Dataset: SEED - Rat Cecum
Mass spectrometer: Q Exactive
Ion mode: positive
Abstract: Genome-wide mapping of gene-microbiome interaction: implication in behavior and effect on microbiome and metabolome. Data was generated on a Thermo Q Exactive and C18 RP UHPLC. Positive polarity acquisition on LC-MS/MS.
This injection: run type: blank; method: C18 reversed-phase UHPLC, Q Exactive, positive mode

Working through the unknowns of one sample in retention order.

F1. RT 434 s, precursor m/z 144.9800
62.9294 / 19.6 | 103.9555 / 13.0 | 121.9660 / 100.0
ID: Reads as inorganic or metal-containing ion. A better scan would help confirm this.

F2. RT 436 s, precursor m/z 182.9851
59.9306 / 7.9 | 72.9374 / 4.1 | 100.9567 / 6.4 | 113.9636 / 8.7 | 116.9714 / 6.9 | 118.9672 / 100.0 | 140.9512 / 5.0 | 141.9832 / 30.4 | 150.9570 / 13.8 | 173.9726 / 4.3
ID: Reads as inorganic or metal-containing ion.

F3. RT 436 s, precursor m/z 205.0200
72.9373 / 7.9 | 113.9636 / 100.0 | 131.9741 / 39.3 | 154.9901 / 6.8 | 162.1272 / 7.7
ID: Reads as inorganic or metal-containing ion.

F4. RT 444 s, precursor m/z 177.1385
58.0655 / 1.5 C3H8N+ | 82.0168 / 1.3 | 85.9776 / 1.5 | 88.0213 / 1.9 | 91.0539 / 1.3 C7H7+ loss of C4H10N2 | 119.0489 / 6.0 | 131.0129 / 1.8 | 134.0962 / 30.3 C9H12N+ loss of C2H5N | 135.1014 / 1.2 | 136.1124 / 1.4 C9H14N+ loss of C2H3N | 177.1379 / 100.0 C11H17N2+ precursor
ID: Ion C11H17N2+, likely [M+H]+ of C11H16N2; structure open.
Candidates for C11H16N2 [M+H]+, with the chance of each: 1-(3-Methylphenyl)piperazine, Cc1cccc(N2CCNCC2)c1 20%; 1-(4-methylphenyl)piperazine, Cc1ccc(N2CCNCC2)cc1 5%; Ortho-Methylphenylpiperazine, Cc1ccccc1N1CCNCC1 3%; 1-methyl-3-phenylpiperazine, CN1CCNC(c2ccccc2)C1 3%; none of these 69%

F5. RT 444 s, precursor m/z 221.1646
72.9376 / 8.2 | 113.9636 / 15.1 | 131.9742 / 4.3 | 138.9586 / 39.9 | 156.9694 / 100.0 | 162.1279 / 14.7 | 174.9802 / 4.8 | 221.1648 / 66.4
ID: Reads as inorganic or metal-containing ion.

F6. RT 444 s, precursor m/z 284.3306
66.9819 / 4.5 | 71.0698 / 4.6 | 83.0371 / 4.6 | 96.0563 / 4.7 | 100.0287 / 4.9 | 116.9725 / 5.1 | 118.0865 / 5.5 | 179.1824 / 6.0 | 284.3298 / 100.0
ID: Ion formula probably C19H42N+.

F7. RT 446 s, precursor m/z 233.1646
72.9940 / 2.6 | 74.0931 / 2.7 | 92.9758 / 2.8 | 106.9303 / 2.6 | 148.1118 / 14.1 C10H14N+ loss of C4H7NO | 162.1272 / 13.0 C11H16N+ loss of C3H5NO | 174.1275 / 20.0 C12H16N+ loss of C2H5NO | 190.1590 / 6.4 C13H20N+ loss of HNCO | 233.1647 / 100.0 C14H21N2O+ precursor
ID: Ion C14H21N2O+, likely [M+H]+ of C14H20N2O; structure open.

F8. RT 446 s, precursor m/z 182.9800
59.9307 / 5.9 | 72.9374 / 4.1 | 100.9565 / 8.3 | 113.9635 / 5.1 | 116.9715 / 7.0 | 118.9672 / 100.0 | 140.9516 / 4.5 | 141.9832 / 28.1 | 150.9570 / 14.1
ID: Reads as inorganic or metal-containing ion.

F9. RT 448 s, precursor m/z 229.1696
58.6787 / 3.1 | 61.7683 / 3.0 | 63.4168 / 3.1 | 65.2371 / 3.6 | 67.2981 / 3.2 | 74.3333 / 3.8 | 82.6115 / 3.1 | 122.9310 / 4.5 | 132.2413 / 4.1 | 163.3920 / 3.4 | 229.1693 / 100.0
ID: Ion formula probably C15H21N2+. A better scan would help confirm this.

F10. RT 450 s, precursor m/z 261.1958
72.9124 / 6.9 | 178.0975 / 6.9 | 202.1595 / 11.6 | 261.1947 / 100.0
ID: Ion formula probably C16H25N2O+.

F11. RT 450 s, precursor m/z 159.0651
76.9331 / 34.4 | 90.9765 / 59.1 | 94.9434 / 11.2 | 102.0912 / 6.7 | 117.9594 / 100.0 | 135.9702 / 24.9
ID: Reads as inorganic or metal-containing ion.

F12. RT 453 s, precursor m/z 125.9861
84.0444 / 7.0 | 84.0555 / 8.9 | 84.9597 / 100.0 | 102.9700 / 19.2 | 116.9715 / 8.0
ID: Reads as inorganic or metal-containing ion.

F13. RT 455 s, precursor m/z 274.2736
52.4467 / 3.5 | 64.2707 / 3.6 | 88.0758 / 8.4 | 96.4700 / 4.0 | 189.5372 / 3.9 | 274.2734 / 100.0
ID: The ion is C16H36NO2+. A better scan would help confirm this.

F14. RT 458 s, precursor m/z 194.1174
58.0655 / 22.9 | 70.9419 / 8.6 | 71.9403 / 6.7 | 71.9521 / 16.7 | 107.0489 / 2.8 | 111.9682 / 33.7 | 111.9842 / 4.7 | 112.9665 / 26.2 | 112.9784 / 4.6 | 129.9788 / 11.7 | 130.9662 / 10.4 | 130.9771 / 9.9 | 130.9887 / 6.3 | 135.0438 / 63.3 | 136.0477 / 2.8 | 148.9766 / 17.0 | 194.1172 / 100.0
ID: Ion C11H16NO2+, likely [M]+ of C11H16NO2; structure open.

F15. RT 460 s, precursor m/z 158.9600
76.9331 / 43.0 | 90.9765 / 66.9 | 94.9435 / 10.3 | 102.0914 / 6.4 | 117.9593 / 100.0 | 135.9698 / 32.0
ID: Reads as inorganic or metal-containing ion.

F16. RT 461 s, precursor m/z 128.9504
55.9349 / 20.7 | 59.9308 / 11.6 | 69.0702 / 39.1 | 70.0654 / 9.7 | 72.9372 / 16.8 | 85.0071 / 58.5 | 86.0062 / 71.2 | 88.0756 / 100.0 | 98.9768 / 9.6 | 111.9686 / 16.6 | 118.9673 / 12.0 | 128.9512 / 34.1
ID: Probably not a sample metabolite as such: iron adduct ion, FeC2H3NO2+. A better scan would help confirm this.

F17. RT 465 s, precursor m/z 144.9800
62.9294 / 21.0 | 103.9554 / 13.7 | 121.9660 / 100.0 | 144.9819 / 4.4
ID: Reads as inorganic or metal-containing ion. A better scan would help confirm this.

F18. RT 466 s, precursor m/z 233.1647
50.9344 / 2.0 | 117.9057 / 2.9 | 127.8532 / 2.7 | 128.8267 / 2.5 | 148.1118 / 14.7 C10H14N+ loss of C4H7NO | 162.1277 / 14.3 C11H16N+ loss of C3H5NO | 166.9292 / 3.0 | 174.1270 / 22.8 C12H16N+ loss of C2H5NO | 191.1552 / 3.8 C12H19N2+ loss of C2H2O | 233.1647 / 100.0 C14H21N2O+ precursor
ID: Ion C14H21N2O+, likely [M+H]+ of C14H20N2O; structure open.

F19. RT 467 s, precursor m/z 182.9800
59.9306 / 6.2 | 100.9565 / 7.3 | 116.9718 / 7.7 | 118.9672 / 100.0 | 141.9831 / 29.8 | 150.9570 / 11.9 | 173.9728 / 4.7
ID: Reads as inorganic or metal-containing ion.
